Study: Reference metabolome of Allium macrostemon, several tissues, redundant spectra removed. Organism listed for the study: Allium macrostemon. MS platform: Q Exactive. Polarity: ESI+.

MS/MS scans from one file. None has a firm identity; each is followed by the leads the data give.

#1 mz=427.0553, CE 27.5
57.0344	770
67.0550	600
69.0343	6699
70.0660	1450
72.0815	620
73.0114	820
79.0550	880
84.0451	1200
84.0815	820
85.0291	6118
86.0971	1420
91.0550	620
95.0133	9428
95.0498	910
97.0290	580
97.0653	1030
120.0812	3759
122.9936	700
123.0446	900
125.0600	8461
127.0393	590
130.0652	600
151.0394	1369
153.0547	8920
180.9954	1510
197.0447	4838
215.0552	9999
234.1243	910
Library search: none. Ranked ion formulas (unconfirmed): C15H15N4O9S+ 0.14. Low-mass fragments fit 153.0547 C8H9O3+, 130.0652 C9H8N+, 127.0393 C6H7O3+, 125.0600 C7H9O2+, 123.0446 C7H7O2+, 120.0812 C8H10N+, 97.0653 C6H9O+, 97.0290 C5H5O2+, 95.0133 C5H3O2+.

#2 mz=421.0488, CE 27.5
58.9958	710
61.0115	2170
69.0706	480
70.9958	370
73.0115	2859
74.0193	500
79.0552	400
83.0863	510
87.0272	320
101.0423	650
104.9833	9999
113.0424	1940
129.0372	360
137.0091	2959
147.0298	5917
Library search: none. Ranked ion formulas (unconfirmed): C13H17N4O8S2+ 0.12.

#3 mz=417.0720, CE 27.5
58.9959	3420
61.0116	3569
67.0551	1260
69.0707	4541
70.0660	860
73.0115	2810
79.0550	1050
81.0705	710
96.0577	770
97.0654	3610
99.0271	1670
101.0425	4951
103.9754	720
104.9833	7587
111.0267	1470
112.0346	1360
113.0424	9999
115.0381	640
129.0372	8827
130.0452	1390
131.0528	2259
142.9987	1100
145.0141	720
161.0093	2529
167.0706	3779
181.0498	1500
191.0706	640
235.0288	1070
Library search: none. No formula scored well. Low-mass fragments fit 167.0706 C9H11O3+, 97.0654 C6H9O+.

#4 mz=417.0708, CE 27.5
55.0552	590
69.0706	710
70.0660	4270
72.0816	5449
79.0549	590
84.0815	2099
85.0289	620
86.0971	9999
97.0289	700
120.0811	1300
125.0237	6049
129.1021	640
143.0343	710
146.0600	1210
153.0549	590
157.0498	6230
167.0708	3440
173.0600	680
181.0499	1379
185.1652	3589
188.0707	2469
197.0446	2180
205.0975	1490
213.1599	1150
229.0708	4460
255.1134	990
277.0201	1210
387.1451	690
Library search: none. No formula scored well. Low-mass fragments fit 167.0708 C9H11O3+, 157.0498 C7H9O4+, 153.0549 C8H9O3+, 146.0600 C9H8NO+, 143.0343 C6H7O4+, 129.1021 C6H13N2O+, 125.0237 C6H5O3+, 120.0811 C8H10N+, 97.0289 C5H5O2+, 85.0289 C4H5O2+.

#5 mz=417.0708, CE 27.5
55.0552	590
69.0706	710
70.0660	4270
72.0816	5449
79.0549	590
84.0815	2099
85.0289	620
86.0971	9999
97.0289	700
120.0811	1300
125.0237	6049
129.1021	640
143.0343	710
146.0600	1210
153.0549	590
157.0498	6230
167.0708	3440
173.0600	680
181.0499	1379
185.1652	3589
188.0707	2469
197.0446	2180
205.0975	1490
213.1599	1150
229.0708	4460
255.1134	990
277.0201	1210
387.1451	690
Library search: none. No formula scored well. Low-mass fragments fit 167.0708 C9H11O3+, 157.0498 C7H9O4+, 153.0549 C8H9O3+, 146.0600 C9H8NO+, 143.0343 C6H7O4+, 129.1021 C6H13N2O+, 125.0237 C6H5O3+, 120.0811 C8H10N+, 97.0289 C5H5O2+, 85.0289 C4H5O2+.

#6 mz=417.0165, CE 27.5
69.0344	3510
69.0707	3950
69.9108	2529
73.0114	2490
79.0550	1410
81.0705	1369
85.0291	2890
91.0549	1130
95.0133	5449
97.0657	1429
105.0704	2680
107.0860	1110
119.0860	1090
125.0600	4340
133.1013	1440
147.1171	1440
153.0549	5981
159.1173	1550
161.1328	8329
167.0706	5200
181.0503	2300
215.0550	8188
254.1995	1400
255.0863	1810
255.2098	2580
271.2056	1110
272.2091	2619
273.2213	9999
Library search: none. No formula scored well. Low-mass fragments fit 167.0706 C9H11O3+, 161.1328 C12H17+, 159.1173 C12H15+, 153.0549 C8H9O3+, 147.1171 C11H15+, 133.1013 C10H13+, 125.0600 C7H9O2+, 119.0860 C9H11+, 107.0860 C8H11+, 105.0704 C8H9+, 95.0133 C5H3O2+, 81.0705 C6H9+.

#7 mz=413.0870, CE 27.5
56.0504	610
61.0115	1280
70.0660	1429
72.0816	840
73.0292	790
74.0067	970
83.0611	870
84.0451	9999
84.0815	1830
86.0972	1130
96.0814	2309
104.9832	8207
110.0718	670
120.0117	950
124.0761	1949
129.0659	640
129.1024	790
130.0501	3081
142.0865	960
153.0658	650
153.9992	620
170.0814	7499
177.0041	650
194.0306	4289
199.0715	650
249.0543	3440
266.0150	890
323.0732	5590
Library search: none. No formula scored well. Low-mass fragments fit 170.0814 C8H12NO3+, 153.0658 C7H9N2O2+, 142.0865 C7H12NO2+, 130.0501 C5H8NO3+, 129.1024 C6H13N2O+, 129.0659 C5H9N2O2+, 124.0761 C7H10NO+, 110.0718 C5H8N3+, 96.0814 C6H10N+.

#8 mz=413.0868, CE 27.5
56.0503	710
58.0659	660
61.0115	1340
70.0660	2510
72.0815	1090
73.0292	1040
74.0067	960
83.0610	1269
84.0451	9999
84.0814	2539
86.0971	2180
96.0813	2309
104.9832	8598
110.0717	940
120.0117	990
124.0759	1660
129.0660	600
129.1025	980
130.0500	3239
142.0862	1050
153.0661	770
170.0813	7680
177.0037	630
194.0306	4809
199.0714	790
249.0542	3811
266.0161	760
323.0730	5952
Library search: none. No formula scored well. Low-mass fragments fit 170.0813 C8H12NO3+, 153.0661 C7H9N2O2+, 142.0862 C7H12NO2+, 130.0500 C5H8NO3+, 129.1025 C6H13N2O+, 129.0660 C5H9N2O2+, 124.0759 C7H10NO+, 110.0717 C5H8N3+, 96.0813 C6H10N+, 83.0610 C4H7N2+.
